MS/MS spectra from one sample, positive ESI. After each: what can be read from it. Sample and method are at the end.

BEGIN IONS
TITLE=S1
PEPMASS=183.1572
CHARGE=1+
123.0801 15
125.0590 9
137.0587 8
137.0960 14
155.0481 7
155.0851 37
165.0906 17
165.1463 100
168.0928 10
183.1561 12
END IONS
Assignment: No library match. No confident formula. Precursor loses H2O to 165.1463. RT = 3.1 min

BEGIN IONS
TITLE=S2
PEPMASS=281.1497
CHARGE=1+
147.0910 3 C9H11N2+
165.1016 2 C9H13N2O+
235.1093 1
245.1286 1
249.0934 2
263.0696 1
263.1030 4
263.1381 5 C14H19N2O3+
264.1228 1 C14H18NO4+
281.1486 100 C14H21N2O4+ (precursor)
END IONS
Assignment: Best ion formula, uncertain: C14H21N2O4+. Estimated probability 0.78. RT = 2.4 min

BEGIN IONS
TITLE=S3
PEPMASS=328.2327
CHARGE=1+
87.0436 100 C4H7O2+
89.0594 10 C4H9O2+
117.0542 23 C5H9O3+
131.0698 45 C6H11O3+
133.0856 8 C6H13O3+
219.1220 65
237.1325 15
264.1790 12 C12H26NO5+
292.1184 9
310.1247 21
END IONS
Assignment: Best ion formula, uncertain: C14H34NO7+. The call may need more than this one scan. Estimated probability 0.60. RT = 3.3 min

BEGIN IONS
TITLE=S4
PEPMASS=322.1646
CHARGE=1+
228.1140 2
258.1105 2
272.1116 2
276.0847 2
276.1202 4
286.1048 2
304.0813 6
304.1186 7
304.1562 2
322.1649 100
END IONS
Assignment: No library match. No confident formula. RT = 2.9 min

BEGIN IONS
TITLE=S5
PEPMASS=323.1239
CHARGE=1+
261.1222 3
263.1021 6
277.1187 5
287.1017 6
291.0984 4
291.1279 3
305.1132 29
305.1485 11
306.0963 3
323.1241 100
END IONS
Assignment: Composition C15H19N2O6+; not identified further. RT = 2.3 min

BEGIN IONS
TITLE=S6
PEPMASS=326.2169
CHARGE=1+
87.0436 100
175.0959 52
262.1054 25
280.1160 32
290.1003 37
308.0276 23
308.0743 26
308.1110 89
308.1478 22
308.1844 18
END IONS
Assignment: Best ion formula, uncertain: C14H32NO7+. A better scan would help confirm this. RT = 2.4 min

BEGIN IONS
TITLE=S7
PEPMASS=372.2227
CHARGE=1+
87.0435 100 C4H7O2+
89.0591 12 C4H9O2+
131.0697 16 C6H11O3+
133.0854 14 C6H13O3+
157.0852 7 C8H13O3+
175.0959 54 C8H15O4+
239.1483 11 C10H23O6+
263.1480 10 C12H23O6+
280.1743 7 C12H26NO6+
372.2222 9 C15H34NO9+ (precursor)
END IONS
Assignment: Ion C15H34NO9+, likely [M+NH4]+ of C15H30O9; structure open. Estimated probability 0.84. RT = 2.8 min.
Chance of each structure for C15H30O9 [M+NH4]+: O=C(O)CCOCCOCCOCCOCCOCCOCCO, p=0.33 | none of these, p=0.67

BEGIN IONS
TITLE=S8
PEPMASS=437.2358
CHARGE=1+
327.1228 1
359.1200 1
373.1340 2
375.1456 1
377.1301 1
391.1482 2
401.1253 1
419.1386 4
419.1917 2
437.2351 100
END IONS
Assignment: Composition C18H38NaO10+; not identified further. Another ion of the same compound would help confirm this. RT = 3.2 min

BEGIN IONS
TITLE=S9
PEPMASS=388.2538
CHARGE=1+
87.0436 100 C4H7O2+
89.0593 9 C4H9O2+
113.0591 10 C6H9O2+
131.0698 45 C6H11O3+
133.0856 8 C6H13O3+
175.0959 11 C8H15O4+
219.1219 17
254.0667 6
370.1375 7
371.1204 8
END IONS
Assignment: [M+NH4]+ of C16H34O9; a weak lead is Octaethylene glycol, OCCOCCOCCOCCOCCOCCOCCOCCO or something close to it. Class: Organooxygen compounds. Estimated probability 0.64. RT = 2.7 min.
Chance of each structure for C16H34O9 [M+NH4]+: Octaethylene glycol, OCCOCCOCCOCCOCCOCCOCCOCCO, p=0.38 | none of these, p=0.62

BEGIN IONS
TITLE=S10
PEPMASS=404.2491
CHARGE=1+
87.0436 100 C4H7O2+
89.0594 18 C4H9O2+
113.0593 13 C6H9O2+
131.0700 29 C6H11O3+
133.0858 18 C6H13O3+
340.1217 9
358.1317 12
386.1228 18
386.1659 31
387.1531 11
END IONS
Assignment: Best ion formula, uncertain: C16H38NO10+. Another ion of the same compound would help confirm this. Estimated probability 0.84. RT = 3.0 min

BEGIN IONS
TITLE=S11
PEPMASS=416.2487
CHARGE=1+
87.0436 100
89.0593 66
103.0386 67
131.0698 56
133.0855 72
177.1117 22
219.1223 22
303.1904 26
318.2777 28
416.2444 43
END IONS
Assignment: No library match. Formula candidates: C17H38NO10+ 0.42. Low-mass fragments fit 133.0855 C6H13O3+, 131.0698 C6H11O3+, 103.0386 C4H7O3+, 89.0593 C4H9O2+, 87.0436 C4H7O2+. Often a marker: 133.0855 (polyethylene glycol unit), 89.0593 (polyethylene glycol unit); isomers are possible. RT = 3.3 min

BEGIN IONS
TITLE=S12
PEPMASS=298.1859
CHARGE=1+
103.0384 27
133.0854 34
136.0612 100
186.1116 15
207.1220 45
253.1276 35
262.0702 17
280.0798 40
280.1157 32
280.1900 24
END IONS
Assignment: Composition C12H28NO7+; not identified further. A better scan would help confirm this. RT = 2.2 min

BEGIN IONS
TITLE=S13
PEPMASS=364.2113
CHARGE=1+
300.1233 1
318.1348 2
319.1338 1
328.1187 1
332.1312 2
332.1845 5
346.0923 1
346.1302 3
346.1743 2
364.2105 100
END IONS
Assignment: Best ion formula, uncertain: C20H30NO5+. A better scan would help confirm this. RT = 2.9 min

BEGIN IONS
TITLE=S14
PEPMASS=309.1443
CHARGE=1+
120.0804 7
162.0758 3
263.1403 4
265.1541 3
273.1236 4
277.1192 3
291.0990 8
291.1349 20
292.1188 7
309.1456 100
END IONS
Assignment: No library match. No confident formula. Precursor loses CO2 to 265.1541. Low-mass fragments fit 162.0758 C6H12NO4+, 120.0804 C8H10N+. Often a marker: 120.0804 (phenylalanine immonium); isomers are possible. RT = 2.5 min

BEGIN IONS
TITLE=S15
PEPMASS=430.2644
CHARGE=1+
87.0436 100 C4H7O2+
89.0592 39 C4H9O2+
103.0385 27 C4H7O3+
113.0591 17 C6H9O2+
131.0698 27 C6H11O3+
133.0854 42 C6H13O3+
175.0958 10 C8H15O4+
177.1117 14 C8H17O4+
412.1406 11
412.1815 9
END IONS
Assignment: Ion C18H40NO10+, likely [M+NH4]+ of C18H36O10; structure open. Estimated probability 0.79. RT = 3.3 min.
Chance of each structure for C18H36O10 [M+NH4]+: CCOC(=O)COCCOCCOCCOCCOCCOCCOCCO, p=0.11 | COC(=O)CCOCCOCCOCCOCCOCCOCCOCCO, p=0.06 | none of these, p=0.83

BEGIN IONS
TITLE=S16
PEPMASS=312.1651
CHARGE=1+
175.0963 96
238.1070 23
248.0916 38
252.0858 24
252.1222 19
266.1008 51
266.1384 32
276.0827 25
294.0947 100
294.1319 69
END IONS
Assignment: Best ion formula, uncertain: C12H26NO8+. A better scan would help confirm this. RT = 2.3 min

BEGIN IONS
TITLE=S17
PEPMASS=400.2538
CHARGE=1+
87.0435 100 C4H7O2+
89.0591 10 C4H9O2+
131.0697 16 C6H11O3+
133.0853 11 C6H13O3+
157.0853 7 C8H13O3+
175.0958 61 C8H15O4+
239.1479 12 C10H23O6+
263.1479 13
308.2057 14 C14H30NO6+
400.2517 19 C17H38NO9+ (precursor)
END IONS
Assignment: Ion C17H38NO9+, likely [M+NH4]+ of C17H34O9; structure open. Estimated probability 0.82. RT = 2.8 min

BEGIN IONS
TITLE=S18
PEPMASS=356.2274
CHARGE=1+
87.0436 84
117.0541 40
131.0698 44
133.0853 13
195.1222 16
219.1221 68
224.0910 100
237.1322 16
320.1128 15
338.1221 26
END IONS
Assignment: Ion C15H34NO8+, likely [M+NH4]+ of C15H30O8; structure open. RT = 2.7 min

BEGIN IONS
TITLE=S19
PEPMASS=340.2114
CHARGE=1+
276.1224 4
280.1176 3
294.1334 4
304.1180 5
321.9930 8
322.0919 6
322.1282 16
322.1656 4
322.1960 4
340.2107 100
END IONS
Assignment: Probably not a sample metabolite as such: calcium adduct ion, CaC12H34N3O5+. Estimated probability 0.52. RT = 2.9 min

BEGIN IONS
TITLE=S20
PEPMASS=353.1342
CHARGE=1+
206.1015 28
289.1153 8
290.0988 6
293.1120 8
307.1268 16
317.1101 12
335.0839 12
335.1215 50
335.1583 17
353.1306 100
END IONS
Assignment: Reads as metal adduct ion. Estimated probability 0.52. RT = 2.2 min

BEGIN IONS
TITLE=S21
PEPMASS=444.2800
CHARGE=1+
87.0436 100 C4H7O2+
89.0593 37 C4H9O2+
103.0386 25 C4H7O3+
131.0699 51 C6H11O3+
133.0855 55 C6H13O3+
175.0962 17 C8H15O4+
177.1114 16 C8H17O4+
219.1223 28 C10H19O5+
283.1743 23 C12H27O7+
307.1743 12
END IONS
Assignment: Ion C19H42NO10+, likely [M+NH4]+ of C19H38O10; structure open. Estimated probability 0.90. RT = 3.3 min

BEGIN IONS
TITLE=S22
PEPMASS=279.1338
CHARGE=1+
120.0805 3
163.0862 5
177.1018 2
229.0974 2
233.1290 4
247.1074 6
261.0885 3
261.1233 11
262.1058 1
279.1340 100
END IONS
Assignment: Composition C14H19N2O4+; not identified further. RT = 2.2 min

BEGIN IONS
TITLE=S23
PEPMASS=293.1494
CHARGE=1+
231.1486 4 C14H19N2O+
247.1061 1 C13H15N2O3+
247.1453 1
248.1270 1 C14H18NO3+
249.1589 5 C14H21N2O2+
261.1209 2
265.1184 1
275.1049 5
275.1381 14 C15H19N2O3+
293.1488 100 C15H21N2O4+ (precursor)
END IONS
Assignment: [M+H]+ of C15H20N2O4; best candidate, uncertain: Epiderstatin, CC1CC(C)C(O)=NC1=CC(=O)CC1CC(=O)N=C(O)C1. Estimated probability 0.55. RT = 2.5 min.
Chance of each structure for C15H20N2O4 [M+H]+: Epiderstatin, CC1CC(C)C(O)=NC1=CC(=O)CC1CC(=O)N=C(O)C1, p=0.55 | CC1(C)CC(=N)C(=C(O)CC2CC(=O)NC(=O)C2)C(=O)C1, p=0.03 | none of these, p=0.42

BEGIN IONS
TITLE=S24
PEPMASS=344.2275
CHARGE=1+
87.0436 100 C4H7O2+
89.0589 7 C4H9O2+
131.0700 14 C6H11O3+
157.0858 8 C8H13O3+
175.0961 49 C8H15O4+
280.1175 9
298.1259 8
308.1113 13
326.0041 11
326.1229 15
END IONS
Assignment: Best ion formula, uncertain: C14H34NO8+. Estimated probability 0.50. RT = 2.5 min.
Chance of each structure for C14H30O8 [M+NH4]+: heptaethylene glycol, OCCOCCOCCOCCOCCOCCOCCO, p=0.30 | none of these, p=0.70

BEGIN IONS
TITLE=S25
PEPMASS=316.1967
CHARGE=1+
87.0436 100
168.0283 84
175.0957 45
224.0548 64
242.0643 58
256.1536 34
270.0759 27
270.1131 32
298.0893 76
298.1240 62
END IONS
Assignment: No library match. No confident formula. Low-mass fragments fit 87.0436 C4H7O2+. RT = 2.3 min

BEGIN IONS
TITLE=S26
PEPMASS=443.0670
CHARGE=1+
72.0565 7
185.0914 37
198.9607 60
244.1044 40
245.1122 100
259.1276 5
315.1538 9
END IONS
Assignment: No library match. Formula candidates: C18H20ClN2O7S+ 0.09. RT = 2.8 min

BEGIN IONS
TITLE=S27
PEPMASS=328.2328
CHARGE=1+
89.0593 73 C4H9O2+
107.0698 6 C4H11O3+
133.0855 100 C6H13O3+
134.0889 5
151.0961 5 C6H15O4+
177.1117 33 C8H17O4+
195.1223 9 C8H19O5+
239.1484 11 C10H23O6+
283.1744 85 C12H27O7+
284.1780 9
END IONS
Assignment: Ion C14H34NO7+, likely [M+NH4]+ of C14H30O7; structure open. Class: Organooxygen compounds. Estimated probability 0.90. RT = 2.6 min.
Chance of each structure for C14H30O7 [M+NH4]+: CCOCCOCCOCCOCCOCCOCCO, p=0.61 | none of these, p=0.39

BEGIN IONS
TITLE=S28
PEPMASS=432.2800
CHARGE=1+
87.0436 100 C4H7O2+
89.0592 16 C4H9O2+
113.0592 16 C6H9O2+
131.0697 28 C6H11O3+
133.0856 21 C6H13O3+
157.0856 8 C8H13O3+
175.0961 15 C8H15O4+
387.1510 6
414.1599 7
415.1446 12
END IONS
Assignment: Likely Nonaethylene glycol, OCCOCCOCCOCCOCCOCCOCCOCCOCCO or a close isomer (C18H38O10, [M+NH4]+). Class: Organooxygen compounds. Estimated probability 0.79. RT = 3.0 min.
Chance of each structure for C18H38O10 [M+NH4]+: Nonaethylene glycol, OCCOCCOCCOCCOCCOCCOCCOCCOCCO, p=0.38 | none of these, p=0.62

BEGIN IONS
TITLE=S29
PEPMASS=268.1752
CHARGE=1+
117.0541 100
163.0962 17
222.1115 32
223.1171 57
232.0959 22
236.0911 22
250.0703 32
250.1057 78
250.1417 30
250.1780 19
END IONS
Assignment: Composition C11H26NO6+; not identified further. A better scan would help confirm this. RT = 2.6 min

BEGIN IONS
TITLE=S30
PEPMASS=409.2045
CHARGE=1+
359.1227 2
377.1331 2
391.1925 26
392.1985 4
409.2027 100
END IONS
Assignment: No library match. Formula candidates: C23H26FN4O2+ 0.38; C25H30ClN2O+ 0.14. Precursor loses H2O to 391.1925. RT = 3.0 min

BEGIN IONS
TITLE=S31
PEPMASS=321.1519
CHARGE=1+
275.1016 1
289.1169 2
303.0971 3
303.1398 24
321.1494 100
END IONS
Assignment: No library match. Formula candidates: C18H25O3S+ 0.46. Precursor loses H2O to 303.1398. RT = 2.3 min

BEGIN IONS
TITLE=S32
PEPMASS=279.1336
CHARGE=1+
147.0911 100 C9H11N2+ (*n1cnc2cc(C)c(C)cc21)
261.1233 11
279.1324 78 C14H19N2O4+ (precursor)
END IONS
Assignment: [M+H]+ of C14H18N2O4, probably alpha-ribazole, Cc1cc2ncn(C3OC(CO)C(O)C3O)c2cc1C. Class: Nucleoside and nucleotide analogues. Estimated probability 0.81. RT = 2.8 min.
Chance of each structure for C14H18N2O4 [M+H]+: alpha-ribazole, Cc1cc2ncn(C3OC(CO)C(O)C3O)c2cc1C, p=0.81 | none of these, p=0.19

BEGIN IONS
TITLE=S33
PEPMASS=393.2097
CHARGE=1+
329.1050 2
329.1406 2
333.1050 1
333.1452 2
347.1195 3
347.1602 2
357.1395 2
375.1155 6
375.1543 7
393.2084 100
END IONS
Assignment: Best ion formula, uncertain: C16H34NaO9+. Another ion of the same compound would help confirm this. RT = 2.9 min

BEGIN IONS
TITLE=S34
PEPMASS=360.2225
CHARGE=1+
87.0435 100 C4H7O2+
89.0591 8 C4H9O2+
113.0592 8 C6H9O2+
131.0697 42 C6H11O3+
133.0853 7 C6H13O3+
175.0961 10 C8H15O4+
219.1222 11
314.1029 7
342.1009 7
342.1391 14
END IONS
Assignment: Best ion formula, uncertain: C14H34NO9+. Another ion of the same compound would help confirm this. Estimated probability 0.74. RT = 2.8 min

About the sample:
Source given for the study: environmental samples
Acquired on: LTQ Orbitrap Elite
Method: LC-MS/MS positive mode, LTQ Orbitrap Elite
Material: seawater or river water
Setting: pier ocean water
Extract: PPL solid-phase extraction
Latitude and longitude as deposited: 32.58 N, 117.14 W
Site: Imperial Beach
Study: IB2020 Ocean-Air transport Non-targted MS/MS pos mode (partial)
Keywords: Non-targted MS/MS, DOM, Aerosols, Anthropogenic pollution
